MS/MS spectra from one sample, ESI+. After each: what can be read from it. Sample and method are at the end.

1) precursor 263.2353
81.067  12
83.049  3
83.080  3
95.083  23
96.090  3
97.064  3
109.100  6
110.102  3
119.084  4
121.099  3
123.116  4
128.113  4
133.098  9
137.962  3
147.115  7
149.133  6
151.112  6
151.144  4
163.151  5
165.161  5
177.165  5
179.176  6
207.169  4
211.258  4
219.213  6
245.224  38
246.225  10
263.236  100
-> The ion is C18H31O+. This scan alone may not settle the call. Observed at 6.1 min.

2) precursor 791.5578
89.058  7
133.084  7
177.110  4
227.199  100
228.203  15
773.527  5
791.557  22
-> [M+NH4]+ of C38H76O15; a weak lead is CCCCCCCCCCCC(=O)OCCOCCOCCOCCOCCOCCOCCOCCOCCOCCOCCOCCOCCO or something close to it. What was isolated is the M+1 isotope of that ion. Confidence 0.50. Observed at 6.2 min.

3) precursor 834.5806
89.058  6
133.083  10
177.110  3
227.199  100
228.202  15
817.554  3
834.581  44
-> Likely CCCCCCCCCCCC(=O)OCCOCCOCCOCCOCCOCCOCCOCCOCCOCCOCCOCCOCCOCCO or a close isomer (C40H80O16, [M+NH4]+). Confidence 0.76. Observed at 6.2 min.
Peaks:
- 89.058: C4H9O2+
- 227.199: C14H27O2+
- 834.581: C40H84NO16+ (precursor)
Candidates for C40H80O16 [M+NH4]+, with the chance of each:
- 76% CCCCCCCCCCCC(=O)OCCOCCOCCOCCOCCOCCOCCOCCOCCOCCOCCOCCOCCOCCO
- 24% none of these

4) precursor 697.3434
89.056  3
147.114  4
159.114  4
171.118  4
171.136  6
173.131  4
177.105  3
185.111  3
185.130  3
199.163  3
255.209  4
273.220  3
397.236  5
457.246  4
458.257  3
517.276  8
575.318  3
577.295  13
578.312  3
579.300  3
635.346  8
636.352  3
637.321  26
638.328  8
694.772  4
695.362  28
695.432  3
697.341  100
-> Ion formula probably C33H54NaO14+. This scan alone may not settle the call. Confidence 0.80. Observed at 6.0 min.
Peaks:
- 171.136: C10H19O2+
- 517.276: C27H42NaO8+
- 697.341: C33H54NaO14+ (precursor)

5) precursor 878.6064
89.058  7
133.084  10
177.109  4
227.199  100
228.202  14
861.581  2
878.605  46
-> Likely CCCCCCCCCCCC(=O)OCCOCCOCCOCCOCCOCCOCCOCCOCCOCCOCCOCCOCCOCCOCCO or a close isomer (C42H84O17, [M+NH4]+). Confidence 0.76. Observed at 6.2 min.
Peaks:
- 89.058: C4H9O2+
- 177.109: C8H17O4+
- 227.199: C14H27O2+
- 878.605: C42H88NO17+ (precursor)
Candidates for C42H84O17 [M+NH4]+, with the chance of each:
- 76% CCCCCCCCCCCC(=O)OCCOCCOCCOCCOCCOCCOCCOCCOCCOCCOCCOCCOCCOCCOCCO
- 24% none of these

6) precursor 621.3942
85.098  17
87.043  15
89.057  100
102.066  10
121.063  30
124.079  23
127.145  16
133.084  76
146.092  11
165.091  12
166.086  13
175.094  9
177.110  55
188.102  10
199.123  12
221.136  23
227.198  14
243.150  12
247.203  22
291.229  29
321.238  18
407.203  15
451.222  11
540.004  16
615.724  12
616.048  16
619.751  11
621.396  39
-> Small ions: 89.057 C4H9O2+, 87.043 C4H7O2+. No confident formula. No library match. Observed at 6.1 min.

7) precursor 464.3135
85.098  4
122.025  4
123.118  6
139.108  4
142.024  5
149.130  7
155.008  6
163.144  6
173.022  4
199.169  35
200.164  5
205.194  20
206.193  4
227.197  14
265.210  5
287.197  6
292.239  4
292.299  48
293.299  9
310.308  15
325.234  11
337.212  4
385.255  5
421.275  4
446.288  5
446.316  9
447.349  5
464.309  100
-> Ion C23H47NO6P+, likely [M+H]+ of C23H46NO6P; structure open. Likely class: Glycerophospholipids. This scan alone may not settle the call. Confidence 0.84. Observed at 6.1 min.
Peaks:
- 142.024: C2H9NO4P+
- 149.130: C11H17+
- 155.008: C3H8O5P+
- 199.169: C12H23O2+
- 200.164: C11H22NO2+
- 205.194: C15H25+
- 227.197: C14H27O2+
- 292.299: C20H38N+
- 310.308: C20H40NO+
- 337.212: C16H34O5P+
- 464.309: C23H47NO6P+ (precursor)

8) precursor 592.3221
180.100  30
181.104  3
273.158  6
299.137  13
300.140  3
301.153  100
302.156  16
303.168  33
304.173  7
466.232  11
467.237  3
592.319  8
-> Tentative formulas, best first: C28H51NO10P+ (98% of fragment height). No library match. Observed at 6.1 min.

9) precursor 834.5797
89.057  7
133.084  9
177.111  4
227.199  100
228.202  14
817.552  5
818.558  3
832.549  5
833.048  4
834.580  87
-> Likely CCCCCCCCCCCC(=O)OCCOCCOCCOCCOCCOCCOCCOCCOCCOCCOCCOCCOCCOCCO or a close isomer (C40H80O16, [M+NH4]+). Confidence 0.76. Observed at 6.2 min.
Peaks:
- 89.057: C4H9O2+
- 227.199: C14H27O2+
- 817.552: C40H81O16+ (loss of NH3)
- 834.580: C40H84NO16+ (precursor)
Candidates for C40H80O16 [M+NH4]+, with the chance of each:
- 76% CCCCCCCCCCCC(=O)OCCOCCOCCOCCOCCOCCOCCOCCOCCOCCOCCOCCOCCOCCO
- 24% none of these

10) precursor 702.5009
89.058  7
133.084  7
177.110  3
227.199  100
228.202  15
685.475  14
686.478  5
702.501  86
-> Likely CCCCCCCCCCCC(=O)OCCOCCOCCOCCOCCOCCOCCOCCOCCOCCOCCO or a close isomer (C34H68O13, [M+NH4]+). Confidence 0.76. Observed at 6.2 min.
Peaks:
- 89.058: C4H9O2+
- 227.199: C14H27O2+
- 685.475: C34H69O13+ (loss of NH3)
- 702.501: C34H72NO13+ (precursor)
Candidates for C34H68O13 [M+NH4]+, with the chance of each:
- 76% CCCCCCCCCCCC(=O)OCCOCCOCCOCCOCCOCCOCCOCCOCCOCCOCCO
- 24% none of these

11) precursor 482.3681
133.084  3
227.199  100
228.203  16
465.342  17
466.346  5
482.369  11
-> Likely CCCCCCCCCCCC(=O)OCCOCCOCCOCCOCCOCCO or a close isomer (C24H48O8, [M+NH4]+). Confidence 0.77. Observed at 6.3 min.
Peaks:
- 227.199: C14H27O2+
- 465.342: C24H49O8+ (loss of NH3)
- 482.369: C24H52NO8+ (precursor)
Candidates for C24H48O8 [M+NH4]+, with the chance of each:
- 77% CCCCCCCCCCCC(=O)OCCOCCOCCOCCOCCOCCO
- 23% none of these

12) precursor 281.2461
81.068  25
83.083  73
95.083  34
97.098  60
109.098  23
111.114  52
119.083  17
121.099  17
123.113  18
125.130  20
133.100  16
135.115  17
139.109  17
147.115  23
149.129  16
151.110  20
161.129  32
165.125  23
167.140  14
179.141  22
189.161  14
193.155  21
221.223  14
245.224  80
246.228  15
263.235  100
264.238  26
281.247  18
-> Ion C18H33O2+, likely [M+H]+ of C18H32O2; structure open. Likely class: Fatty Acyls. Confidence 0.84. Observed at 6.1 min.
Peaks:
- 81.068: C6H9+
- 83.083: C6H11+
- 119.083: C9H11+
- 121.099: C9H13+
- 125.130: C9H17+
- 133.100: C10H13+
- 135.115: C10H15+
- 139.109: C9H15O+
- 147.115: C11H15+
- 151.110: C10H15O+
- 165.125: C11H17O+
- 167.140: C11H19O+
- 179.141: C12H19O+
- 221.223: C16H29+ (loss of C2H4O2)
- 245.224: C18H29+ (loss of 2 H2O)
- 263.235: C18H31O+ (loss of H2O)
- 281.247: C18H33O2+ (precursor)

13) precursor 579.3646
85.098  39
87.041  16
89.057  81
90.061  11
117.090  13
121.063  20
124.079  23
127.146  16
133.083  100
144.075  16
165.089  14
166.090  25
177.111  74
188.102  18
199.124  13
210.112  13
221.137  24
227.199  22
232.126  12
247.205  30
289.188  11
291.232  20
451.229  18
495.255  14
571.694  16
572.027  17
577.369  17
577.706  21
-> Small ions: 127.146 C9H19+, 89.057 C4H9O2+. No confident formula. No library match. Observed at 6.1 min.

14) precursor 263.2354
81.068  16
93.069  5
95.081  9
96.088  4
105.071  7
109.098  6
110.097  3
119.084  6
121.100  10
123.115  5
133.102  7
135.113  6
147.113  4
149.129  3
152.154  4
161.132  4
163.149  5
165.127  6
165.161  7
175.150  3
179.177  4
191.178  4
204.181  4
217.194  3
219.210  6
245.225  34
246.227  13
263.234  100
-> Ion C18H31O+, likely [M+H-H2O]+ of C18H32O2; structure open. Confidence 0.78. Observed at 6.1 min.
Peaks:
- 81.068: C6H9+
- 93.069: C7H9+
- 105.071: C8H9+
- 119.084: C9H11+
- 121.100: C9H13+
- 123.115: C9H15+
- 133.102: C10H13+
- 161.132: C12H17+
- 165.127: C11H17O+ (loss of C7H14)
- 165.161: C12H21+ (loss of C6H10O)
- 179.177: C13H23+ (loss of C5H8O)
- 191.178: C14H23+ (loss of C4H8O)
- 217.194: C16H25+ (loss of C2H6O)
- 219.210: C16H27+ (loss of C2H4O)
- 245.225: C18H29+ (loss of H2O)
- 263.234: C18H31O+ (precursor)

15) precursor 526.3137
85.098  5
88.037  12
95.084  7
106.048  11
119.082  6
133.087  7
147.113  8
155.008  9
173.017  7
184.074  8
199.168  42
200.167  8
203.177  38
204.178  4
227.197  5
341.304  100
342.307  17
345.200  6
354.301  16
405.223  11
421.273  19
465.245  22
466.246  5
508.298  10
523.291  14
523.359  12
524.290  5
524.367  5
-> A weak lead: LPS 18:0, C24H48NO9P, [M+H]+. Confidence 0.52. Observed at 6.1 min.
Peaks:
- 88.037: C3H6NO2+
- 95.084: C7H11+
- 106.048: C3H8NO3+
- 155.008: C3H8O5P+
- 199.168: C12H23O2+
- 203.177: C15H23+
- 227.197: C14H27O2+
- 341.304: C21H41O3+
- 354.301: C21H40NO3+
- 405.223: C16H38O9P+
- 508.298: C24H47NO8P+ (loss of H2O)

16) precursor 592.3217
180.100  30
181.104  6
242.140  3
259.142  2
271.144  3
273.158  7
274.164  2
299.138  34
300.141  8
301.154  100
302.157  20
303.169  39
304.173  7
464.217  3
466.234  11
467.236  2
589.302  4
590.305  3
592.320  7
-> Tentative formulas, best first: C28H51NO10P+ (100% of fragment height). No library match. Observed at 6.0 min.

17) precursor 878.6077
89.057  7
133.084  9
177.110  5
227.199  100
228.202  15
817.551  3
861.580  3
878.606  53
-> Likely CCCCCCCCCCCC(=O)OCCOCCOCCOCCOCCOCCOCCOCCOCCOCCOCCOCCOCCOCCOCCO or a close isomer (C42H84O17, [M+NH4]+). Confidence 0.76. Observed at 6.2 min.
Peaks:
- 177.110: C8H17O4+
- 227.199: C14H27O2+
- 878.606: C42H88NO17+ (precursor)
Candidates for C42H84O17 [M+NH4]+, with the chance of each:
- 76% CCCCCCCCCCCC(=O)OCCOCCOCCOCCOCCOCCOCCOCCOCCOCCOCCOCCOCCOCCOCCO
- 24% none of these

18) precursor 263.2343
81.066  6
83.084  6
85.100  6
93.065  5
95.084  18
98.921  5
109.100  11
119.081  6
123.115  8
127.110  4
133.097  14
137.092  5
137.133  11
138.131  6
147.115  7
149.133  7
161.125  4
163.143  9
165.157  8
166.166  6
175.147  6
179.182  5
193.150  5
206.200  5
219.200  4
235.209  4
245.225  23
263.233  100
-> Ion formula probably C18H31O+. Confidence 0.86. Observed at 6.1 min.
Peaks:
- 83.084: C6H11+
- 85.100: C6H13+
- 95.084: C7H11+
- 109.100: C8H13+
- 123.115: C9H15+
- 127.110: C8H15O+
- 137.133: C10H17+
- 147.115: C11H15+
- 149.133: C11H17+
- 175.147: C13H19+ (loss of C5H12O)
- 245.225: C18H29+ (loss of H2O)
- 263.233: C18H31O+ (precursor)

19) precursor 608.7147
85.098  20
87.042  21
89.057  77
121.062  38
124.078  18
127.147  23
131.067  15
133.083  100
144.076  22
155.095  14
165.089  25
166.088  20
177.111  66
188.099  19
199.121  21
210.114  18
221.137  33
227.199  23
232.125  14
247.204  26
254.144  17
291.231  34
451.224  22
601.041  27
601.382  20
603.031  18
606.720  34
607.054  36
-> Small ions: 127.147 C9H19+, 87.042 C4H7O2+. No confident formula. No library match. Observed at 6.1 min.

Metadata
Species: Homo sapiens
MS platform: maXis
Study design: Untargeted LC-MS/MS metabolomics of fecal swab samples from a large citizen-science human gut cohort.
Clinical group: unhealthy (not otherwise specified)
Material: feces
Extract: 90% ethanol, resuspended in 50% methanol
Study: AmericanGut3K dataset
Tags: Fecal
Repository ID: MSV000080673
